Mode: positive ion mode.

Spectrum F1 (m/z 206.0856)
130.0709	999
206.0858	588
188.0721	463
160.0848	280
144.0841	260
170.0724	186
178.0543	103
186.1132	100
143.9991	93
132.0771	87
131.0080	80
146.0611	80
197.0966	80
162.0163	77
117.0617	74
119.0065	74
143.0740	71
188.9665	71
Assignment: Best ion formula, uncertain: C8H16NO3S+. A better scan would help confirm this. Much of the strong signal is not assigned to this ion. Retention 2.5 min.

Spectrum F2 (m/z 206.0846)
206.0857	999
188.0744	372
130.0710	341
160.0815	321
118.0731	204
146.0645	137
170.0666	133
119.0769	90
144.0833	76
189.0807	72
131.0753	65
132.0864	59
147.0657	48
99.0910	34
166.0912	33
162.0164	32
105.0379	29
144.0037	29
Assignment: Best ion formula, uncertain: C8H16NO3S+. A better scan would help confirm this. Retention 2.6 min.

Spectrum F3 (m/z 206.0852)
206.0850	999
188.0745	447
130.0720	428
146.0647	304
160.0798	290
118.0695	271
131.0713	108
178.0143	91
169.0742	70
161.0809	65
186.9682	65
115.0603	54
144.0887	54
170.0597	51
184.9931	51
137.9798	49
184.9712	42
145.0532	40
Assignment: C8H16NO3S+; most likely C8H15NO3S as [M+H]+. No structure assigned. A better scan would help confirm this. Confidence 0.73. Retention 2.6 min.
Assigned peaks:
118.0695 = C5H12NS+ (loss of C3H4O3)
131.0713 = C6H11O3+ (loss of C2H5NS)
146.0647 = C6H12NOS+ (loss of C2H4O2)
160.0798 = C7H14NOS+ (loss of CH2O2)
188.0745 = C8H14NO2S+ (loss of H2O)
206.0850 = precursor

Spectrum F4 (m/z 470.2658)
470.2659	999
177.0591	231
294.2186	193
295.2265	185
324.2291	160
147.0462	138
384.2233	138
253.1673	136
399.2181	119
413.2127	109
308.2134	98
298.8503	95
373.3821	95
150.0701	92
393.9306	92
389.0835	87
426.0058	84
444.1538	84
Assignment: Best ion formula, uncertain: C26H36N3O5+. A better scan would help confirm this. Retention 2.6 min.

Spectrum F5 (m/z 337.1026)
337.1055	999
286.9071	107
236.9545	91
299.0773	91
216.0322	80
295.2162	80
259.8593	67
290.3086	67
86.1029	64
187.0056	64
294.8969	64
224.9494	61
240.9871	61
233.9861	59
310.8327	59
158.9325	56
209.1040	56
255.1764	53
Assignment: Best ion formula, uncertain: C18H18NaO5+. This ion alone may not settle the call. Retention 2.6 min.

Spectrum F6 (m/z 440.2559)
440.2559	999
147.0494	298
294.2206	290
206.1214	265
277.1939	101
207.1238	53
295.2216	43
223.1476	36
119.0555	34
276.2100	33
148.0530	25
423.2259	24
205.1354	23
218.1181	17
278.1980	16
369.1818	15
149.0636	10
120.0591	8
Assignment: Composition C25H34N3O4+; not identified further. A better scan would help confirm this. Retention 2.7 min.

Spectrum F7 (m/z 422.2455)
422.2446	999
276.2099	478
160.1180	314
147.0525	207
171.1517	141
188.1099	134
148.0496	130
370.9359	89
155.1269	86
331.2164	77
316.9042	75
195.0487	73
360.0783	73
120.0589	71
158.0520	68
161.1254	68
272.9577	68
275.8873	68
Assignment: Best ion formula, uncertain: C25H32N3O3+. This ion alone may not settle the call. Retention 2.7 min.

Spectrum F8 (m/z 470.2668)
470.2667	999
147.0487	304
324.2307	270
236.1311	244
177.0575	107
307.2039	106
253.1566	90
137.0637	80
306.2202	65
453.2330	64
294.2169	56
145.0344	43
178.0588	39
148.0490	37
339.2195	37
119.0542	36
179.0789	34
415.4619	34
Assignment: C26H36N3O5+; most likely C26H35N3O5 as [M+H]+. No structure assigned. Confidence 0.91. Retention 2.7 min.
Assigned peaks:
253.1566 = C13H21N2O3+
294.2169 = C16H28N3O2+
470.2667 = precursor

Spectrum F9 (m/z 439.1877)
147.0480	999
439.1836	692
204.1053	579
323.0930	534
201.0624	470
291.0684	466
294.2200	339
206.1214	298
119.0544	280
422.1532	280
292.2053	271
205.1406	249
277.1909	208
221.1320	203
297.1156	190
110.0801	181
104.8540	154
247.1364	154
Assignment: Best ion formula, uncertain: C24H27N2O6+. A better scan would help confirm this. Retention 2.7 min.

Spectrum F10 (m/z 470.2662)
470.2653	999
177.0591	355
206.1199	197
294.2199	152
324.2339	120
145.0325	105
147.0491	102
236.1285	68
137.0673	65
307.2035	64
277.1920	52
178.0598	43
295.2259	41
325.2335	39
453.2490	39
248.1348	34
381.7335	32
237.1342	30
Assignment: C26H36N3O5+; most likely C26H35N3O5 as [M+H]+. No structure assigned. Retention 2.8 min.

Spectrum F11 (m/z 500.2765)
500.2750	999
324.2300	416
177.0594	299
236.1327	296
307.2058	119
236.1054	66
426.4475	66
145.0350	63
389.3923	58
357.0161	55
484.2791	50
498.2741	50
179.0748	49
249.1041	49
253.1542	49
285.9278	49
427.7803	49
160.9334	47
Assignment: C27H38N3O6+; most likely C27H37N3O6 as [M+H]+. No structure assigned. Retention 2.8 min.

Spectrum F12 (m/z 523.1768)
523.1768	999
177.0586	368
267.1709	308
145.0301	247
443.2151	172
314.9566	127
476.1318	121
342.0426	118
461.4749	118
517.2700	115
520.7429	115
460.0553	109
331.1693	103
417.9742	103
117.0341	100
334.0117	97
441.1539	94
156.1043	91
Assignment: Best ion formula, uncertain: C25H31O12+. A better scan would help confirm this. Much of the strong signal is not assigned to this ion. Retention 2.9 min.

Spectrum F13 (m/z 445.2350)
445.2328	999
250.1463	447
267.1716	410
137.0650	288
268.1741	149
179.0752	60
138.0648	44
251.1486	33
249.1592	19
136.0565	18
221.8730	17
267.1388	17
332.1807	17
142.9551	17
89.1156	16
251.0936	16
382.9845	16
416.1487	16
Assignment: [M+H]+ of C24H32N2O6; best candidate, uncertain: JBIR-94, COc1cc(CCC(=O)NCCCCNC(=O)CCc2ccc(O)c(OC)c2)ccc1O. Class: Phenols. Confidence 0.64. Retention 3.1 min.
Assigned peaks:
249.1592 = C14H21N2O2+
267.1716 = C14H23N2O3+
445.2328 = precursor
Possible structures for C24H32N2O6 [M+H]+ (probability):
0.64 JBIR-94, COc1cc(CCC(=O)NCCCCNC(=O)CCc2ccc(O)c(OC)c2)ccc1O
0.36 something else

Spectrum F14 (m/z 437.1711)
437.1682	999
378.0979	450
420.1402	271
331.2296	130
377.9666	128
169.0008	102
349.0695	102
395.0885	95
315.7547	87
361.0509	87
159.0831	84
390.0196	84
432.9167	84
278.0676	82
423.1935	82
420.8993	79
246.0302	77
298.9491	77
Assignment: Best ion formula, uncertain: C24H25N2O6+. A better scan would help confirm this. Retention 3.2 min.

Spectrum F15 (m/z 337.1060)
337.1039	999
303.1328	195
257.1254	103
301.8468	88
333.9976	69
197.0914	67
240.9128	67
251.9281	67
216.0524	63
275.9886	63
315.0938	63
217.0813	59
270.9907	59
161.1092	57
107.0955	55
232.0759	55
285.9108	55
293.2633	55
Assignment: Best ion formula, uncertain: C18H18NaO5+. This ion alone may not settle the call. Retention 3.3 min.

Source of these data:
Species: Homo sapiens
Mass spectrometer: impact
Material: feces
Time: day 0
Method: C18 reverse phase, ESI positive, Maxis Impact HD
Extract: ethanol-water (9:1)
Clinical group: healthy
Project: Malawi Legume Study
Keywords: Stool, metabolomics
